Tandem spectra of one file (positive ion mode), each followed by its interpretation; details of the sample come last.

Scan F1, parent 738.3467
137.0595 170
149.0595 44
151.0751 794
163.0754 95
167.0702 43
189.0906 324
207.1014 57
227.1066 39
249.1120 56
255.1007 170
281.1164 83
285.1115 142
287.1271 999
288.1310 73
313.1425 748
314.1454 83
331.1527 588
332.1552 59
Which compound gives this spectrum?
[2M+NH4]+ of C20H24O6; a weak lead is Dihydrodehydrodiconiferyl alcohol, COc1cc(C2Oc3c(OC)cc(CCCO)cc3C2CO)ccc1O or something close to it. Another ion of the same compound would help confirm this. Confidence 0.57. RT = 9.6 min.
Peak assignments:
  331.1527 C19H23O5+
  313.1425 C19H21O4+
  287.1271 C17H19O4+
  285.1115 C17H17O4+
  281.1164 C18H17O3+
  255.1007 C16H15O3+
  249.1120 C14H17O4+
  207.1014 C12H15O3+
  189.0906 C12H13O2+
  167.0702 C9H11O3+
  163.0754 C10H11O2+
  151.0751 C9H11O2+
  149.0595 C9H9O2+
  137.0595 C8H9O2+

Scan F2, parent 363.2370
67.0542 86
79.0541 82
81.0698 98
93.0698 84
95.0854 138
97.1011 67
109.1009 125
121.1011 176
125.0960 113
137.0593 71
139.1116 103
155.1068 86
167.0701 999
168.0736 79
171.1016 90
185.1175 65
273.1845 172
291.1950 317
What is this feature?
Best ion formula, uncertain: C18H35O7+. The call may need more than this one scan. Confidence 0.67. RT = 9.6 min.
Peak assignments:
  291.1950 C18H27O3+ (H8O4 lost)
  273.1845 C18H25O2+ (H10O5 lost)
  185.1175 C10H17O3+
  171.1016 C9H15O3+
  167.0701 C9H11O3+
  155.1068 C9H15O2+
  139.1116 C9H15O+
  137.0593 C8H9O2+
  125.0960 C8H13O+
  121.1011 C9H13+
  109.1009 C8H13+
  97.1011 C7H13+
  95.0854 C7H11+
  93.0698 C7H9+
  81.0698 C6H9+
  79.0541 C6H7+
  67.0542 C5H7+

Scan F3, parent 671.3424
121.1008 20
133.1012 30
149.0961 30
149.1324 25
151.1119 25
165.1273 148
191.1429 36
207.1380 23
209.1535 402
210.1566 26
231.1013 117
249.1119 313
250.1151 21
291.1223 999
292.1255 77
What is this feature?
Ranked ion formulas (unconfirmed): C37H51O11+ 0.76. The first would be C37H50O11 as [M+H]+. Under C37H51O11+: fragment formulas: 291.1223 C16H19O5+, 249.1119 C14H17O4+, 231.1013 C14H15O3+, 209.1535 C13H21O2+, 165.1273 C11H17O+. RT = 9.7 min

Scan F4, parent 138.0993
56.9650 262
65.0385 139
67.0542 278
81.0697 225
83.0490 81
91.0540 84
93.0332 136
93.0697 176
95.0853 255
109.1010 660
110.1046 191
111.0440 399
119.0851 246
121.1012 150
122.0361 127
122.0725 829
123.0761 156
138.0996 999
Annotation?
Unknown. RT = 9.7 min

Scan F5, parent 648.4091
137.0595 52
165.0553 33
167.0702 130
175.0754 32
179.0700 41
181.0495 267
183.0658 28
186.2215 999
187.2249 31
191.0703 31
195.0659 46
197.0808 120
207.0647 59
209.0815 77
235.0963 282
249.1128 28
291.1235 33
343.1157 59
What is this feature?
Best ion formula, uncertain: C36H58NO9+. Confidence 0.58. RT = 9.7 min.
Peak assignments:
  343.1157 C19H19O6+
  235.0963 C13H15O4+
  209.0815 C11H13O4+
  207.0647 C11H11O4+
  197.0808 C10H13O4+
  195.0659 C10H11O4+
  186.2215 C12H28N+
  181.0495 C9H9O4+
  179.0700 C10H11O3+
  167.0702 C9H11O3+
  137.0595 C8H9O2+

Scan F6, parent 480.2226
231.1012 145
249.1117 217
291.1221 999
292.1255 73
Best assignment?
C24H34NO9+; most likely C24H30O9 as [M+NH4]+. No structure assigned. Confidence 0.78. RT = 9.7 min.
Peak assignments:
  291.1221 C16H19O5+
  249.1117 C14H17O4+
  231.1012 C14H15O3+
Chance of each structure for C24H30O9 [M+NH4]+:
  COc1cc(C2c3c(cc(OC)c(O)c3OC)CC(COC(C)=O)C2CO)cc(OC)c1O (in silico): 0.12
  COc1cc(C2c3c(cc(OC)c(O)c3OC)CC(CO)C2COC(C)=O)cc(OC)c1O (in silico): 0.04
  something else: 0.84

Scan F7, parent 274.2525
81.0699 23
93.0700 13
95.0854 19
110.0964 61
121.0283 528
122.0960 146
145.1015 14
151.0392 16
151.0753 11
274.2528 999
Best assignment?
Ion formula C19H32N+; adduct and structure open. This scan alone may not settle the call. RT = 9.7 min

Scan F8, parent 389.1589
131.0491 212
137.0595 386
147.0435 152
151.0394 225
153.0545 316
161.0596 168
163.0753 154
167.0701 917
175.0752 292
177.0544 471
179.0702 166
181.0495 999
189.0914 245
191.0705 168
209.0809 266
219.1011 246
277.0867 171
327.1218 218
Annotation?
C21H25O7+; most likely C21H24O7 as [M+H]+. No structure assigned. Confidence 0.88. RT = 9.7 min.
Peak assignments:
  327.1218 C19H19O5+ (C2H6O2 lost)
  277.0867 C18H13O3+
  219.1011 C13H15O3+
  209.0809 C11H13O4+
  191.0705 C11H11O3+
  189.0914 C12H13O2+
  181.0495 C9H9O4+
  179.0702 C10H11O3+
  177.0544 C10H9O3+
  175.0752 C11H11O2+
  167.0701 C9H11O3+
  163.0753 C10H11O2+
  161.0596 C10H9O2+
  153.0545 C8H9O3+
  151.0394 C8H7O3+
  147.0435 C9H7O2+
  137.0595 C8H9O2+
  131.0491 C9H7O+
Chance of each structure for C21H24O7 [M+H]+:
  Medioresil, COc1cc(C2OCC3C(c4cc(OC)c(O)c(OC)c4)OCC23)ccc1O: 0.11
  something else: 0.89

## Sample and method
Listed for the study as a whole: Aspergillaceae sp., Meruliaceae sp.
MS platform: Q Exactive Plus
Study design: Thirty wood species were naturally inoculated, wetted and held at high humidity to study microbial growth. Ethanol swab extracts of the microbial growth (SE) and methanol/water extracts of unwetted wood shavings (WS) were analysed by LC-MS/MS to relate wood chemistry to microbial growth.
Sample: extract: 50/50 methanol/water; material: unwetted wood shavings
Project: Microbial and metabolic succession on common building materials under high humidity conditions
Tags: metabolomics, built environment, wood
